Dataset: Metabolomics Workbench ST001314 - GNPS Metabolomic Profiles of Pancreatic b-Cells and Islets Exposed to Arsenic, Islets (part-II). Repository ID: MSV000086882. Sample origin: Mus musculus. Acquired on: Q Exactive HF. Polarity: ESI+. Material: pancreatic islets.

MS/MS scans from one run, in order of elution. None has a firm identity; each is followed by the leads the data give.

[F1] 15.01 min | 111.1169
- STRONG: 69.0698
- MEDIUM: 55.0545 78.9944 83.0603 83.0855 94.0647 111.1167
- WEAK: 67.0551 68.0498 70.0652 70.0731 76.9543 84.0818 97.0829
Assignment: Composition C8H15+; not identified further. This scan alone may not settle the call. Confidence 0.98.
Possible structures for C8H16O [M+H-H2O]+ (probability): Octanal, CCCCCCCC=O 0.24; 1-Octen-3-ol, C=CC(O)CCCCC 0.06; 2-Octen-4-ol, CC=CC(O)CCCC 0.05; 3-Octen-2-ol, CCCCC=CC(C)O 0.03; something else 0.62
Peak formulas, by exact mass: m/z 55.0545 C4H7+ (C4H8 lost); m/z 69.0698 C5H9+ (C3H6 lost); m/z 83.0855 C6H11+ (C2H4 lost); m/z 111.1167 C8H15+ precursor

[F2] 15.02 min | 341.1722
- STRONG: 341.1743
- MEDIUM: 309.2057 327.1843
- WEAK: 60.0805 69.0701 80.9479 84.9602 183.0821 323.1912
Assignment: No formula scored well. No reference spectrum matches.

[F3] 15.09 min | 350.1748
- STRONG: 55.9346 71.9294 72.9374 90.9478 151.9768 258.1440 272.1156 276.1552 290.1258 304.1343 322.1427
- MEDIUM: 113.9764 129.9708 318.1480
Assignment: Likely iron adduct ion: FeC15H34O5+. This scan alone may not settle the call. Confidence 0.82.

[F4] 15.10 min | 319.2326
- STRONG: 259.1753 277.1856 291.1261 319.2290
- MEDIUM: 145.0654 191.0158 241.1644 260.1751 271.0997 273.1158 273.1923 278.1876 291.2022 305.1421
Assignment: Precursor loses C2H4 to 291.2022, C3H6 to 277.1856. No formula scored well. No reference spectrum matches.

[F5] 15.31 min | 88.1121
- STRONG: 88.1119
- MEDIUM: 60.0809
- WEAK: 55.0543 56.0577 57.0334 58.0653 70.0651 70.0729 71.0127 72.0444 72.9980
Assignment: C5H14N+; most likely C5H13N as [M+H]+. No structure assigned. Confidence 0.89.
Possible structures for C5H13N [M+H]+ (probability): N-ethylpropan-1-amine, CCCNCC 0.19; N,N-Diethylmethylamine, CCN(C)CC 0.10; N-ethylpropan-2-amine, CCNC(C)C 0.04; Isoamylamine, CC(C)CCN 0.04; Pentylamine, CCCCCN 0.04; something else 0.59
Peak formulas, by exact mass: m/z 58.0653 C3H8N+ (C2H6 lost); m/z 60.0809 C3H10N+ (C2H4 lost); m/z 88.1119 C5H14N+ precursor

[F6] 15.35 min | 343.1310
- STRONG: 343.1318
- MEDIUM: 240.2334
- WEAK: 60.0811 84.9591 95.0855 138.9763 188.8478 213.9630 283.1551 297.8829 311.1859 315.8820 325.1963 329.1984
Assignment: No formula scored well. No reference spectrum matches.

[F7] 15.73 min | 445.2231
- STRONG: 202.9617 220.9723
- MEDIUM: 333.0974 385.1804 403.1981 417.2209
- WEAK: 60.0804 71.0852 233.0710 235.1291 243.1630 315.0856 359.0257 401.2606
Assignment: Likely Docusate, CCCCC(CC)COC(=O)CC(C(=O)OCC(CC)CCCC)S(=O)(=O)O (C20H38O7S, [M+Na]+). Confidence 0.87.
Possible structures for C20H38O7S [M+Na]+ (probability): Docusate, CCCCC(CC)COC(=O)CC(C(=O)OCC(CC)CCCC)S(=O)(=O)O 0.87; something else 0.13
Peak formulas, by exact mass: m/z 202.9617 C4H4NaO6S+; m/z 220.9723 C4H6NaO7S+; m/z 333.0974 C12H22NaO7S+ (C8H16 lost)

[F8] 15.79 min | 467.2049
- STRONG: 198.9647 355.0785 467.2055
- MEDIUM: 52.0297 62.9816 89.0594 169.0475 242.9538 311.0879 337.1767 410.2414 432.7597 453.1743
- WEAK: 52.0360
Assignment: No formula scored well. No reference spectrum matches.
